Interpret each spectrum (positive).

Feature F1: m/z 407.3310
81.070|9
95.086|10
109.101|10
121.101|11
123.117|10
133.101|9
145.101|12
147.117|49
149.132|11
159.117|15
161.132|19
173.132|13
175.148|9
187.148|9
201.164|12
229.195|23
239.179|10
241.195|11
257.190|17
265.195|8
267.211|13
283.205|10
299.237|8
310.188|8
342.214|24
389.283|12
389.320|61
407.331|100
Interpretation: Ion formula probably C29H43O+. (p = 0.79). RT 2517 s.
Peak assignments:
81.070 = C6H9+
95.086 = C7H11+
109.101 = C8H13+
121.101 = C9H13+
123.117 = C9H15+
133.101 = C10H13+
145.101 = C11H13+
147.117 = C11H15+
149.132 = C11H17+
159.117 = C12H15+
161.132 = C12H17+
173.132 = C13H17+
175.148 = C13H19+
187.148 = C14H19+
201.164 = C15H21+
229.195 = C17H25+
239.179 = C18H23+
241.195 = C18H25+
257.190 = C18H25O+
265.195 = C20H25+
267.211 = C20H27+
283.205 = C20H27O+
299.237 = C21H31O+
389.320 = C29H41+
407.331 = C29H43O+ precursor

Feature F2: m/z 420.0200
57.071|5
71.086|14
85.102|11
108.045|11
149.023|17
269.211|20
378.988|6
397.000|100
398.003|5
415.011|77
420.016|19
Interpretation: Small ions: 108.045 C6H6NO+, 85.102 C6H13+, 71.086 C5H11+. RT 2520 s.

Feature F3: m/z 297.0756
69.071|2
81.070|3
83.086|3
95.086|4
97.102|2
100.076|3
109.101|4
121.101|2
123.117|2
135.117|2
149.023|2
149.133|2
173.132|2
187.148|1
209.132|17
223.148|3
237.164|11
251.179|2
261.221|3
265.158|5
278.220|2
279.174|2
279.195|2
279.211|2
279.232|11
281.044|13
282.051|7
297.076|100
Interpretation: Small ions: 109.101 C8H13+, 100.076 C5H10NO+, 97.102 C7H13+, 95.086 C7H11+, 83.086 C6H11+, 81.070 C6H9+, 69.071 C5H9+. RT 2520 s.

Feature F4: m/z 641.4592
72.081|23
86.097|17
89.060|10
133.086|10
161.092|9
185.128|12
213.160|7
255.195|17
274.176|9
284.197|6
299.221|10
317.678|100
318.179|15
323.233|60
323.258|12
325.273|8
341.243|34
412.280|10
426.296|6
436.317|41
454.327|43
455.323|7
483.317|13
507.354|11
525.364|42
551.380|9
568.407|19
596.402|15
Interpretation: Ion C32H61N6O7+, likely [M+NH4]+ of C32H57N5O7; structure open. Class: Peptidomimetics. (p = 0.99). RT 2522 s.
Peak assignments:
72.081 = C4H10N+
86.097 = C5H12N+
161.092 = C6H13N2O3+
185.128 = C9H17N2O2+
213.160 = C11H21N2O2+
284.197 = C14H26N3O3+
341.243 = C16H31N5O3+•
455.323 = C23H43N4O5+
507.354 = C27H47N4O5+
525.364 = C27H49N4O6+
551.380 = C29H51N4O6+
568.407 = C29H54N5O6+
596.402 = C30H54N5O7+

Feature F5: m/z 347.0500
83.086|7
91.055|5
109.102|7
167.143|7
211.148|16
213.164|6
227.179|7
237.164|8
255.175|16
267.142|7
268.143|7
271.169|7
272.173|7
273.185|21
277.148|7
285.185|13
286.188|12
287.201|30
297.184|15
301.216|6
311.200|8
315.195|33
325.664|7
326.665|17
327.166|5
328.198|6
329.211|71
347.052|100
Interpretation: Small ions: 109.102 C8H13+, 91.055 C7H7+, 83.086 C6H11+. RT 2524 s.

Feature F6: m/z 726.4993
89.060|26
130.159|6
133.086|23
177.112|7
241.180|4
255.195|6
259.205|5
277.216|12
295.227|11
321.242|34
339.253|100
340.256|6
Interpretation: Ion C36H72NO13+, likely [M+NH4]+ of C36H68O13; structure open. (p = 0.83). RT 2532 s.
Peak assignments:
89.060 = C4H9O2+
133.086 = C6H13O3+
177.112 = C8H17O4+
241.180 = C14H25O3+
255.195 = C15H27O3+
259.205 = C18H27O+
277.216 = C18H29O2+
295.227 = C18H31O3+
321.242 = C20H33O3+
339.253 = C20H35O4+

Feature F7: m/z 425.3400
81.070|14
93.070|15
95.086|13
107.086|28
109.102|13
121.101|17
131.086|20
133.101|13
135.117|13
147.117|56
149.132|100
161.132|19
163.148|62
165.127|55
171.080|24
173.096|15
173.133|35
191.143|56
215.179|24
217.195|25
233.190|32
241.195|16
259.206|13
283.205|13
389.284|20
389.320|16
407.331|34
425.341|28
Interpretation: Ion formula probably C29H45O2+. (p = 0.79). RT 2534 s.
Peak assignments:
81.070 = C6H9+
93.070 = C7H9+
95.086 = C7H11+
107.086 = C8H11+
109.102 = C8H13+
121.101 = C9H13+
131.086 = C10H11+
133.101 = C10H13+
135.117 = C10H15+
147.117 = C11H15+
149.132 = C11H17+
161.132 = C12H17+
163.148 = C12H19+
165.127 = C11H17O+
171.080 = C12H11O+
173.096 = C12H13O+
173.133 = C13H17+
191.143 = C13H19O+
215.179 = C16H23+
217.195 = C16H25+
233.190 = C16H25O+
241.195 = C18H25+
259.206 = C18H27O+
389.320 = C29H41+
407.331 = C29H43O+
425.341 = C29H45O2+ precursor

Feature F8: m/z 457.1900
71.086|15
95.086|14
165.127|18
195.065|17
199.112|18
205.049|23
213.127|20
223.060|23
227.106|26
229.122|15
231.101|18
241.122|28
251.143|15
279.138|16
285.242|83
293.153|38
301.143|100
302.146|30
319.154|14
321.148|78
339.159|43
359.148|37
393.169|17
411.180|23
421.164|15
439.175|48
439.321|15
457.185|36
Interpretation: Small ions: 95.086 C7H11+, 71.086 C5H11+. RT 2534 s.

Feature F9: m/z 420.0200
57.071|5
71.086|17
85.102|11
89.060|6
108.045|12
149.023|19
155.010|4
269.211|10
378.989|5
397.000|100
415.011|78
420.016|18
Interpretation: Small ions: 108.045 C6H6NO+, 89.060 C4H9O2+, 85.102 C6H13+, 71.086 C5H11+. RT 2540 s.

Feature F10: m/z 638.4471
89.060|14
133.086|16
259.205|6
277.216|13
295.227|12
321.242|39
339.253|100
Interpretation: Ion C32H64NO11+, likely [M+NH4]+ of C32H60O11; structure open. RT 2541 s.

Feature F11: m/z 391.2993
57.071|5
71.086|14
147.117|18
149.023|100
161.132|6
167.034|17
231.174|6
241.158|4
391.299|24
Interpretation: Ion formula probably C28H39O+. Another ion of the same compound would help confirm this. Some main peaks are unassigned, so the spectrum may be mixed. RT 2543 s.

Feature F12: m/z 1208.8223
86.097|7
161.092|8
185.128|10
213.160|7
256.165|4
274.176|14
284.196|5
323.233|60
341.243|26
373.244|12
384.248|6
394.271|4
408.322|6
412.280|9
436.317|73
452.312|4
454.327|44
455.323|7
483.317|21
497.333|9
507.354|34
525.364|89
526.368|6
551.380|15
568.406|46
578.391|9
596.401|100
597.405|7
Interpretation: Ion C60H110N11O14+, likely [2M+NH4]+ of C30H53N5O7; structure open. Class: Peptidomimetics. Another ion of the same compound would help confirm this. (p = 0.93). RT 2543 s.
Peak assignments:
86.097 = C5H12N+
161.092 = C6H13N2O3+
185.128 = C9H17N2O2+
213.160 = C11H21N2O2+
256.165 = C12H22N3O3+
384.248 = C15H30N9O3+
394.271 = C21H36N3O4+

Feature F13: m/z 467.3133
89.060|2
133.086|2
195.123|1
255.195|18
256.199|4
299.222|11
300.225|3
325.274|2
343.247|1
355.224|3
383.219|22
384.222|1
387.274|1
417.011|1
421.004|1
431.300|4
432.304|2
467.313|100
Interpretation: Ion formula probably C28H44NaO4+. (p = 0.51). RT 2548 s.
Peak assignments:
255.195 = C15H27O3+
299.222 = C17H31O4+
325.274 = C20H37O3+
355.224 = C21H32NaO3+
383.219 = C22H32NaO4+
467.313 = C28H44NaO4+ precursor

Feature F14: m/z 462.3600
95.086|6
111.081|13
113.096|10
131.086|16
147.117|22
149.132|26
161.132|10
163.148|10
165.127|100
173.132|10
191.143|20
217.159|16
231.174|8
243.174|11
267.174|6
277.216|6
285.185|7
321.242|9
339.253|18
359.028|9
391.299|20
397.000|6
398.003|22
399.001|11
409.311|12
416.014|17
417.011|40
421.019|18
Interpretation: Small ions: 173.132 C13H17+, 163.148 C12H19+, 161.132 C12H17+, 149.132 C11H17+, 147.117 C11H15+, 131.086 C10H11+, 113.096 C7H13O+, 111.081 C7H11O+, 95.086 C7H11+. RT 2549 s.

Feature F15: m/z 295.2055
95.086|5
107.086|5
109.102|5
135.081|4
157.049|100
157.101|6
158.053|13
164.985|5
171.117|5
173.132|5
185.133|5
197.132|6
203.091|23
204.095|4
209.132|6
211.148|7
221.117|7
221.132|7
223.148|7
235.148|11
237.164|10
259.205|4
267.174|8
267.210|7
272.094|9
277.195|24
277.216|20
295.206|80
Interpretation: Ion formula probably C21H27O+. Another ion of the same compound would help confirm this. Some main peaks are unassigned, so the spectrum may be mixed. RT 2557 s.

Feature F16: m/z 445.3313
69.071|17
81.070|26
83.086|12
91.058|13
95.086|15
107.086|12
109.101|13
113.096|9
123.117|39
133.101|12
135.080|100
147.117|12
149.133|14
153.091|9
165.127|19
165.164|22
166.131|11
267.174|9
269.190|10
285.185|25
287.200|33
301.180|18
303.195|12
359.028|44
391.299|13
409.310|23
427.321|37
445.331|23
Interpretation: Ion C28H45O4+, likely [M+H]+ of C28H44O4; structure open. (p = 0.80). RT 2558 s.
Peak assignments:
69.071 = C5H9+
81.070 = C6H9+
83.086 = C6H11+
95.086 = C7H11+
107.086 = C8H11+
109.101 = C8H13+
113.096 = C7H13O+
123.117 = C9H15+
133.101 = C10H13+
135.080 = C9H11O+
147.117 = C11H15+
149.133 = C11H17+
153.091 = C9H13O2+
165.127 = C11H17O+
165.164 = C12H21+
269.190 = C19H25O+
285.185 = C19H25O2+
287.200 = C19H27O2+
301.180 = C19H25O3+
303.195 = C19H27O3+
391.299 = C28H39O+
409.310 = C28H41O2+
427.321 = C28H43O3+
445.331 = C28H45O4+ precursor

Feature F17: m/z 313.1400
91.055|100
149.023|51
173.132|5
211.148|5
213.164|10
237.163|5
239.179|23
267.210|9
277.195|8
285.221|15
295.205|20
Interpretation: Ion formula probably C14H21N2O6+. This spectrum alone may not be enough to confirm it. (p = 0.57). RT 2559 s.
Peak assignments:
91.055 = C7H7+
149.023 = C8H5O3+
173.132 = C13H17+

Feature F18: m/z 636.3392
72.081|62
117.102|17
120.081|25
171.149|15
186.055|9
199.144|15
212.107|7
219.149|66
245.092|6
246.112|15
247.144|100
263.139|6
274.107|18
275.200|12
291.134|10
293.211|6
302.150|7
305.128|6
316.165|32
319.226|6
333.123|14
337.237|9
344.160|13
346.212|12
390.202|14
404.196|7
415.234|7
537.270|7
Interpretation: Ion C34H46N5O7+, likely [M+H]+ of C34H45N5O7; structure open. (p = 0.83). RT 2560 s.
Peak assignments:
72.081 = C4H10N+
117.102 = C5H13N2O+
120.081 = C8H10N+
171.149 = C9H19N2O+
186.055 = C11H8NO2+
199.144 = C10H19N2O2+
212.107 = C14H14NO+
219.149 = C13H19N2O+
245.092 = C13H13N2O3+
246.112 = C14H16NO3+
247.144 = C14H19N2O2+
263.139 = C14H19N2O3+
302.150 = C16H20N3O3+
316.165 = C17H22N3O3+
337.237 = C20H33O4+
344.160 = C18H22N3O4+
346.212 = C19H28N3O3+
390.202 = C20H28N3O5+
415.234 = C22H31N4O4+
537.270 = C29H37N4O6+

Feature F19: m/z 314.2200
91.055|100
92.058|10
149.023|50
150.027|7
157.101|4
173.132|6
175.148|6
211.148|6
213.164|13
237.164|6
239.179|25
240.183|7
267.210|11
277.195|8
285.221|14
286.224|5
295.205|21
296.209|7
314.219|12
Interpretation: Small ions: 173.132 C13H17+, 91.055 C7H7+. Possible markers: 91.055 (benzyl or tropylium). RT 2560 s.

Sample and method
Organism or sample type: Aspergillus nidulans
MS platform: Q Exactive
Preparation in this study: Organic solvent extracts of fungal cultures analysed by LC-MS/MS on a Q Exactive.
Study design: Aspergillus nidulans wild type is compared with a strain in which the histone deacetylase RpdA is knocked down, to see how HDAC loss changes the secondary metabolome. Three biological replicates of each strain were extracted with organic solvent.
Sample metadata: genotype: wild type; extract: organic solvent extract; strain: FGSC A4
Title: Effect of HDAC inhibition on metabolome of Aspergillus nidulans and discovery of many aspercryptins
